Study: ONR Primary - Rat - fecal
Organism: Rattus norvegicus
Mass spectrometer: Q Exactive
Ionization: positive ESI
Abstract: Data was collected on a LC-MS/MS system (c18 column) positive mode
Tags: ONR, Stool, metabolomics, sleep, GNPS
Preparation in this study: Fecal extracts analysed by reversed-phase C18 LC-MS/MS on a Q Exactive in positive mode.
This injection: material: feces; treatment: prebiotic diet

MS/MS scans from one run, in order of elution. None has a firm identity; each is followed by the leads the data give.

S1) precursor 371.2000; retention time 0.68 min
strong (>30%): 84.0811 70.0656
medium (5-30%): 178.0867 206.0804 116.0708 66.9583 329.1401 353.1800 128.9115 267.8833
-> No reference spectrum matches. Formula: undetermined. By mass alone: 116.0708 C5H10NO2+, 84.0811 C5H10N+, 70.0656 C4H8N+.

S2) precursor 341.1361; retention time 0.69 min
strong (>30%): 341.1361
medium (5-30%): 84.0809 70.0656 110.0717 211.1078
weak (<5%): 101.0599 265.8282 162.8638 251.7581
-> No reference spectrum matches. Ranked ion formulas (unconfirmed): C16H17N6O3+, score 0.13. By mass alone: 110.0717 C5H8N3+, 101.0599 C5H9O2+, 84.0809 C5H10N+, 70.0656 C4H8N+.

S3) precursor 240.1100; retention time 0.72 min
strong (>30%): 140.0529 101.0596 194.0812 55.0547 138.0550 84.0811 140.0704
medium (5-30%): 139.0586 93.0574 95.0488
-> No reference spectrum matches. Formula: undetermined. By mass alone: 84.0811 C5H10N+, 55.0547 C4H7+.

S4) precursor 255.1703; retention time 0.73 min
strong (>30%): 255.1700 [precursor]
medium (5-30%): 84.0809 [C5H10N+] 196.0956
weak (<5%): 237.1602 [C13H21N2O2+] 84.9598 195.1136 [C10H15N2O2+] 89.0422 209.1285 [C11H17N2O2+] 55.0548 [C4H7+] 136.0754 [C8H10NO+]
-> Best ion formula, uncertain: C13H23N2O3+. Estimated probability 0.55.

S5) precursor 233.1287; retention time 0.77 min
strong (>30%): 233.1289 [precursor] 133.0763 [C8H9N2+]
medium (5-30%): 101.0599 [C5H9O2+] 84.9599 55.0547 [C4H7+] 158.9279 176.9382
weak (<5%): 204.9337 74.0603 [C3H8NO+] 134.0605 [C8H8NO+]
-> Ion C13H17N2O2+, likely [M+H]+ of C13H16N2O2; structure open. This scan alone may not settle the call. Estimated probability 0.70.

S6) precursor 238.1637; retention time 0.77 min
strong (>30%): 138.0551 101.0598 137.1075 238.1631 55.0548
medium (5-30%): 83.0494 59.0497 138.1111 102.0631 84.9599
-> Composition C13H21N2O2+; not identified further. The selected precursor is its M+1 isotope peak. Estimated probability 0.95.

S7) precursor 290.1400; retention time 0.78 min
strong (>30%): 290.1391 [precursor] 172.0763 [C11H10NO+]
medium (5-30%): 101.0599 [C5H9O2+] 190.0866 [C11H12NO2+] 171.0919 55.0548 [C4H7+] 248.9013 84.0810 [C5H10N+] 83.0496 [C5H7O+] 266.9103
-> Best ion formula, uncertain: C16H20NO4+. Estimated probability 0.74.

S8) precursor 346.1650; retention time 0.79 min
strong (>30%): 346.1649 [precursor] 285.1359 [C17H19NO3+•]
medium (5-30%): 246.1128 [C14H16NO3+] 101.0600 [C5H9O2+] 186.0912 [C12H12NO+]
weak (<5%): 84.0809 [C5H10N+] 83.0494 [C5H7O+] 55.0548 [C4H7+] 167.9648 286.1426
-> Best ion formula, uncertain: C19H24NO5+. This scan alone may not settle the call. Estimated probability 0.69.
Possible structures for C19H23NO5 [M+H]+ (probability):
- COc1cccc(OC)c1OCCNCC1COc2ccccc2O1 (0.30)
- something else (0.70)

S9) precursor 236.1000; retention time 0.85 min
strong (>30%): 236.1035 [precursor] 218.0929 [C11H12N3O2+]
medium (5-30%): 137.1075 [C8H13N2+] 101.0599 [C5H9O2+] 150.0665 [C7H8N3O+] 55.0548 [C4H7+]
-> Best ion formula, uncertain: C11H14N3O3+. Estimated probability 0.69.

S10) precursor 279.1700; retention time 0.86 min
strong (>30%): 279.1710 [precursor]
medium (5-30%): 179.0817 [C9H11N2O2+] 101.0599 [C5H9O2+] 84.0810 [C5H10N+] 180.1012 55.0549 [C4H7+] 179.1169 88.8874
-> Best ion formula, uncertain: C15H23N2O3+. Estimated probability 0.87.

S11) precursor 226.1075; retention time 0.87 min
strong (>30%): 226.1078 [precursor] 126.0552 [C6H8NO2+]
medium (5-30%): 101.0599 [C5H9O2+] 207.1129 55.0548 [C4H7+] 161.1080
weak (<5%): 83.0495 [C5H7O+] 82.0654 [C5H8N+] 208.0966 [C11H14NO3+] 180.0657 [C9H10NO3+]
-> Ion C11H16NO4+, likely [M+H]+ of C11H15NO4; structure open. Estimated probability 0.77.
Possible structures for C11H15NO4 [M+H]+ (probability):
- 5-(3-hydroxy-2-methyl-4-oxo-1-pyridinyl)pentanoic acid, Cc1c(O)c(=O)ccn1CCCCC(=O)O (0.17)
- something else (0.83)

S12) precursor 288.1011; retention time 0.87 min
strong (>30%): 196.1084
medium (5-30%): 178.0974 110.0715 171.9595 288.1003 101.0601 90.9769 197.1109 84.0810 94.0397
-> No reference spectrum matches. Ranked ion formulas (unconfirmed): C11H18N3O4S+, score 0.83. If right, neutral C11H17N3O4S, [M+H]+. If C11H18N3O4S+: assigned ions: 196.1084 C9H14N3O2+, 178.0974 C9H12N3O+, 110.0715 C5H8N3+, 101.0601 C5H9O2+, 94.0397 C4H4N3+, 84.0810 C5H10N+.

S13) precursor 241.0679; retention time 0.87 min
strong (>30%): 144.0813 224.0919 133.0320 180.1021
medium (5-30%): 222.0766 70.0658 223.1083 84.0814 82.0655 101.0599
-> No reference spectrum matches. Formula: undetermined. By mass alone: 101.0599 C5H9O2+.

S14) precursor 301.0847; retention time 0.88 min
strong (>30%): 184.0428 [C8H10NO2S+] 301.0860 [precursor]
medium (5-30%): 273.0896 84.0811 [C5H10N+] 142.0864 [C7H12NO2+] 255.0802 [C11H15N2O3S+] 283.1286 98.0602 [C5H8NO+] 283.0767 211.1073 [C10H15N2O3+]
-> Ion C12H17N2O5S+, likely [M+H]+ of C12H16N2O5S; structure open. Estimated probability 0.73.

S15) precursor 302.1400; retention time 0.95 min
strong (>30%): 302.1387 [precursor] 202.0868 [C12H12NO2+]
medium (5-30%): 101.0600 [C5H9O2+] 86.0966 [C5H12N+] 55.0548 [C4H7+] 184.0431 84.0811 [C5H10N+] 83.0497 [C5H7O+]
weak (<5%): 212.8227 185.1656
-> Best ion formula, uncertain: C17H20NO4+. This scan alone may not settle the call. Estimated probability 0.64.
